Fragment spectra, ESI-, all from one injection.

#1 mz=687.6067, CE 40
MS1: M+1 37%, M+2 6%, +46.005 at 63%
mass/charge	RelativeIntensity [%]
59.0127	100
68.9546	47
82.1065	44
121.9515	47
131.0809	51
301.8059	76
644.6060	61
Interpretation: Likely inorganic or metal-containing ion. This scan alone may not settle the call. tR 7.6 min.

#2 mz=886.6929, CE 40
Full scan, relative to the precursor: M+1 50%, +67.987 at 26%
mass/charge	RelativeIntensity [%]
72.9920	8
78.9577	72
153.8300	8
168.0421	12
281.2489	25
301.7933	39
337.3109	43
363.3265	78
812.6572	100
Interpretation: The ion is C50H97NO9P-. tR 7.6 min.

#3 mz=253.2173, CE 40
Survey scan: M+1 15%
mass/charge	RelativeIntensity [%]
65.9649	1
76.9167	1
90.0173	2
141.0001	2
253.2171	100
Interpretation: Ion formula probably C16H29O2-. tR 7.6 min.

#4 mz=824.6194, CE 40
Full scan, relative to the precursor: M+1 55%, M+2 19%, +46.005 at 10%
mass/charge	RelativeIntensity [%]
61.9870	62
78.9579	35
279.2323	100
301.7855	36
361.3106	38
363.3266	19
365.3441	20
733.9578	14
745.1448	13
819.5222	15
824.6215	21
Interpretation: Ion formula probably C47H87NO8P-. Class: Glycerophospholipids. This scan alone may not settle the call. tR 7.6 min.
Peak formulas, by exact mass: m/z 824.6215 C47H87NO8P- precursor | m/z 363.3266 C24H43O2- | m/z 361.3106 C24H41O2- | m/z 279.2323 C18H31O2- | m/z 78.9579 O3P-

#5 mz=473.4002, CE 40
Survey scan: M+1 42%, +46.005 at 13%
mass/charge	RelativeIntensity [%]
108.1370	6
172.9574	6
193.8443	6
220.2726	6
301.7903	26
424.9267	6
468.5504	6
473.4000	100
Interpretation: Ion formula probably C31H53O3-. This scan alone may not settle the call. tR 7.6 min.

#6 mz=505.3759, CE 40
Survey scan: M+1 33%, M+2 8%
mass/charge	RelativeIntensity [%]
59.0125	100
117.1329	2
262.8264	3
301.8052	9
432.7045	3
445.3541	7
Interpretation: Formula candidates: C28H49N4O4- 0.17. tR 7.6 min.

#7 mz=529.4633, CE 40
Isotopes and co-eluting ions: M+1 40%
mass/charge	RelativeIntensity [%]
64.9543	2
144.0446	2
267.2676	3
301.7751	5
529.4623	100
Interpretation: Ion formula probably C35H61O3-. This scan alone may not settle the call. tR 7.6 min.

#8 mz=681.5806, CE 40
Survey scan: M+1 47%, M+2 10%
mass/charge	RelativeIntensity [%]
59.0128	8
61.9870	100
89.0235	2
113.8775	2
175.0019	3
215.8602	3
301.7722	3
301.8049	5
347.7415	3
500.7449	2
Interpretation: Likely inorganic or metal-containing ion. This scan alone may not settle the call. tR 7.7 min.

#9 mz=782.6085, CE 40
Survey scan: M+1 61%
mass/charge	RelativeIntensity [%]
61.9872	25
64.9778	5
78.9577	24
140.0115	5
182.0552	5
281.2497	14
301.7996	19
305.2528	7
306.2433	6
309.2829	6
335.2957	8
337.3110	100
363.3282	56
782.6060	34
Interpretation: The ion is C45H85NO7P-. This scan alone may not settle the call. tR 7.7 min.

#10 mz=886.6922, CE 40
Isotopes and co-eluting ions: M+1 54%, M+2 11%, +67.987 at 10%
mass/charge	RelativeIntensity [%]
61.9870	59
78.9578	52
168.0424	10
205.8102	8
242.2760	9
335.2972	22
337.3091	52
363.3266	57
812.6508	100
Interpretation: The ion is C50H97NO9P-. tR 7.7 min.

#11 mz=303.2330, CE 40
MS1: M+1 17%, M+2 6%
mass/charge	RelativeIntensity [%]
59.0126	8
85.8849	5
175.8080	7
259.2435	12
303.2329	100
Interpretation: Likely formula C20H32O2 ([M-H]-, ion C20H31O2-). tR 7.7 min.

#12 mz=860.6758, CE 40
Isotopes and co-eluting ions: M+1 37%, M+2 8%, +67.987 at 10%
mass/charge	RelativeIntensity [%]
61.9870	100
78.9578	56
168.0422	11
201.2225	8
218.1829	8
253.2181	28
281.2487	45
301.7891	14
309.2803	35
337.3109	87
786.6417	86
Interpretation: The ion is C48H95NO9P-. This scan alone may not settle the call. tR 7.7 min.

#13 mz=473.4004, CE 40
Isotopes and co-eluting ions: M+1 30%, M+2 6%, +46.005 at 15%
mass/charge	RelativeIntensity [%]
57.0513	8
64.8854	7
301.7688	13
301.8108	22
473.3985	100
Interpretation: Ion formula probably C31H53O3-. tR 7.7 min.

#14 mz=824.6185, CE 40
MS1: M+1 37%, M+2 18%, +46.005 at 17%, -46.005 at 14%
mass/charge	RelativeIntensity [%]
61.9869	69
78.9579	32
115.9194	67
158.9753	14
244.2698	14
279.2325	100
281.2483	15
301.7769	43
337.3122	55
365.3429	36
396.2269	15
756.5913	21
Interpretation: Ion formula probably C47H87NO8P-. tR 7.7 min.

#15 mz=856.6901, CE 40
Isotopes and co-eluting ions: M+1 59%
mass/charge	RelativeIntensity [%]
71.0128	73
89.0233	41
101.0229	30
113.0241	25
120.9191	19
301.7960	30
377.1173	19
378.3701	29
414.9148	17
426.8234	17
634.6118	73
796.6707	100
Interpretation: The ion is C49H94NO10-. tR 7.7 min.

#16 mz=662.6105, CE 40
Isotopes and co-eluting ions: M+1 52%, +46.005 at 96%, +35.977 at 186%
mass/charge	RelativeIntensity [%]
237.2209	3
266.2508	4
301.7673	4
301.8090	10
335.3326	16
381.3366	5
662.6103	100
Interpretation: The ion is C42H80NO4-. tR 7.7 min.

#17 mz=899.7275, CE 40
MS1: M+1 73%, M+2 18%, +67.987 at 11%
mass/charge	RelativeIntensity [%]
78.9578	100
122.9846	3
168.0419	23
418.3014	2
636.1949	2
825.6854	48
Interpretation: The ion is C51H100N2O8P-. tR 7.7 min.

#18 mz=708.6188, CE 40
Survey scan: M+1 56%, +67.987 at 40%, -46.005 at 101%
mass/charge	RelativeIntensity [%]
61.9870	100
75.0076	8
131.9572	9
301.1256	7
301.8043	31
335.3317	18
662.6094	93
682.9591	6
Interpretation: Ion formula probably C43H82NO6-. This scan alone may not settle the call. tR 7.7 min.

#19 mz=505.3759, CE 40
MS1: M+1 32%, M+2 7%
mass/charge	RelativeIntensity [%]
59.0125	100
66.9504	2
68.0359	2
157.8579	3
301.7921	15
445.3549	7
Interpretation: Formula candidates: C28H49N4O4- 0.17. tR 7.7 min.

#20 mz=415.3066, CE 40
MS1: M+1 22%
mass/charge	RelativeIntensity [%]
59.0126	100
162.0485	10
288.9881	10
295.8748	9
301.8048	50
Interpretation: Ion formula probably C23H43O6-. tR 7.7 min.

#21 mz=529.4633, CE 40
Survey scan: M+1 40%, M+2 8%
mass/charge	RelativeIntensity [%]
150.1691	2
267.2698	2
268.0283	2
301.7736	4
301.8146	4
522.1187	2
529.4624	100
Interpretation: Ion formula probably C35H61O3-. tR 7.7 min.

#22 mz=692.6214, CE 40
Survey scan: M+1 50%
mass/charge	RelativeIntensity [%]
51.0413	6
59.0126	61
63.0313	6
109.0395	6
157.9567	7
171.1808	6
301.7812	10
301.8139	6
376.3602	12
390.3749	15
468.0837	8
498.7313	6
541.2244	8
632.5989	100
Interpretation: The ion is C43H82NO5-. This scan alone may not settle the call. tR 7.7 min.
Peak formulas, by exact mass: m/z 632.5989 C41H78NO3- (C2H4O2 lost)

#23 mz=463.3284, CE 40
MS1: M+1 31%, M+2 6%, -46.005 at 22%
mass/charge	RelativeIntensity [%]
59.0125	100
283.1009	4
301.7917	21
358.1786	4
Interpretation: Ion formula probably C24H47O8-. tR 7.7 min.

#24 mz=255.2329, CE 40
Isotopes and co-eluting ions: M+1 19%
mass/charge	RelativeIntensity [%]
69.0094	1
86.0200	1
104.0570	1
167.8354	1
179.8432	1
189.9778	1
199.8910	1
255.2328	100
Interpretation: Ion formula probably C16H31O2-. This scan alone may not settle the call. tR 7.7 min.

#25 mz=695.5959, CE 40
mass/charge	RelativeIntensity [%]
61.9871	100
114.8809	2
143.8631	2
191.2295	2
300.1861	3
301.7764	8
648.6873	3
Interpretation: Likely inorganic or metal-containing ion. tR 7.7 min.

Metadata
Species: Homo sapiens; Rickettsia parkeri
Instrument: Thermo Q Exactive HF hybrid Orbitrap
Study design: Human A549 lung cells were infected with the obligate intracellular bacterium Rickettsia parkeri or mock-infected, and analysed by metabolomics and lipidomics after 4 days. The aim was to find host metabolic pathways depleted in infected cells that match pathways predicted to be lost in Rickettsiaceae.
This injection: strain: A549; material: A549 cells; time: 4 days; treatment: Rickettsia parkeri infection
Dataset: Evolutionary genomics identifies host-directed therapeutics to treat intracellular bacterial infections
